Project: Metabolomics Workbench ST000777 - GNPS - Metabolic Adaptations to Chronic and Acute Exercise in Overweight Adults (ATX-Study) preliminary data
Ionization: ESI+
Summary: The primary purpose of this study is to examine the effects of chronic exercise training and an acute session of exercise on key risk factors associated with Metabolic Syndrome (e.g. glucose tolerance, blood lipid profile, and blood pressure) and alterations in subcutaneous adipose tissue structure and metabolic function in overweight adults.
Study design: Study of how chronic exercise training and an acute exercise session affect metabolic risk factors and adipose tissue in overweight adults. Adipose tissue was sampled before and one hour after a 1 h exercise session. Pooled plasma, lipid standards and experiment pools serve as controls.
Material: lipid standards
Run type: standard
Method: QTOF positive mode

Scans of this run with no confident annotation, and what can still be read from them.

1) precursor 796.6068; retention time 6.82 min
**intense, 25-100%** 607.5659 [C39H75O4+ loss of C3H12NO6P] 796.6068 [C42H87NO10P+ (precursor)]
**moderate, 5-25%** 779.5596
**faint, 0-5%** 761.3688
ID: Ion C42H87NO10P+, likely [M+NH4]+ of C42H83O10P; structure open. Class: Glycerophospholipids.

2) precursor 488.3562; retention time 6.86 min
**intense, 25-100%** 471.3331 [C26H47O7+ loss of NH3] 488.3617 [C26H50NO7+ (precursor)]
**moderate, 5-25%** 133.0857 359.2134
**faint, 0-5%** 177.1131
ID: [M+NH4]+ of C26H46O7; best candidate, uncertain: CC(C)(C)CC(C)(C)c1ccc(OCCOCCOCCOCCOCCOCCO)cc1. A better scan would help confirm this.
Possible structures for C26H46O7 [M+NH4]+ (probability): CC(C)(C)CC(C)(C)c1ccc(OCCOCCOCCOCCOCCOCCO)cc1: 67%; not listed: 33%

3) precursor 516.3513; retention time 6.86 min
**intense, 25-100%** 516.3555 [C27H50NO8+ (precursor)]
**moderate, 5-25%** 277.2187 [C18H29O2+] 359.2112 471.3355 [C26H47O7+ loss of CH3NO]
**faint, 0-5%** 121.0643 [C8H9O+] 133.0869 165.0905 [C10H13O2+] 177.1093
ID: Ion formula probably C27H50NO8+.
Possible structures for C27H46O8 [M+NH4]+ (probability): CC(C)(C)CC(C)(C)c1ccc(OCCOCCOCCOCCOCCOCCOC=O)cc1 (in silico): 17%; not listed: 83%

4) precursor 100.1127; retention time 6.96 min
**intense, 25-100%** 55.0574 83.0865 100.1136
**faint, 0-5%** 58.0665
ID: Ion formula C6H14N+; adduct and structure open.

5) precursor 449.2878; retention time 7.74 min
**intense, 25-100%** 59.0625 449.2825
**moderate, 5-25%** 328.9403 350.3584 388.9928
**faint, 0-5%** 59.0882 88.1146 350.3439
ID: Ion formula probably C24H42NaO6+. Another ion of the same compound would help confirm this.

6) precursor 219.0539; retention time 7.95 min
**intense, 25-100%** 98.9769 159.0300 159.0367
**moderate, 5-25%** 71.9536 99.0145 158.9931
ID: Reads as metal adduct ion.

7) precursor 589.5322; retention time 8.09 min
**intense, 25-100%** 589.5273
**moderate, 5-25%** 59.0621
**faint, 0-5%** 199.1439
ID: Ion formula probably C37H69N2O3+. Another ion of the same compound would help confirm this.

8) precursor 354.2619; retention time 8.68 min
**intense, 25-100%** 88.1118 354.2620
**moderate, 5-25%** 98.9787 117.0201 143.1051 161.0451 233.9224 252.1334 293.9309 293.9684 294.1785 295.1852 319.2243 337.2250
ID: Precursor loses H2O + NH3 to 319.2243. Low-mass fragments fit 88.1118 C5H14N+. Formula: undetermined. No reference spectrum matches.
